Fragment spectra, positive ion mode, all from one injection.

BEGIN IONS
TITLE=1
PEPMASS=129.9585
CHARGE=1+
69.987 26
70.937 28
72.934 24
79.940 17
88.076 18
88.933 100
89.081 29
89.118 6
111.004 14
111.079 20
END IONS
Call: Likely inorganic or metal-containing ion. A better scan would help confirm this. RT 34.7 min.

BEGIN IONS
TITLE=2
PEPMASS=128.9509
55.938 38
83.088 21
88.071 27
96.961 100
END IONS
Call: Likely formula C2H2Cl2O2 ([M+H]+, ion C2H3Cl2O2+). RT 34.9 min.

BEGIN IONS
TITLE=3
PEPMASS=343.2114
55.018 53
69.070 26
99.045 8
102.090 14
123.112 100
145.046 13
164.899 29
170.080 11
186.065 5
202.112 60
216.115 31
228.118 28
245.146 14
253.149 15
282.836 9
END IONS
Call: Low-mass fragments fit 69.070 C5H9+, 55.018 C3H3O+. RT 34.7 min.

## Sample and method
Species: Nocardia sp.
Instrument: 6530A Q-TOF LC/MS
Preparation in this study: Bacterial extracts at 300 ng/uL, 2 uL injection, reverse phase C18 LC, positive electrospray ionization on an Agilent 6530A Q-TOF.
Latitude and longitude as deposited: 26.59 N, 102.03 W
Strain: CC227C
Title: Mexican Actinobacterial Isolates
Repository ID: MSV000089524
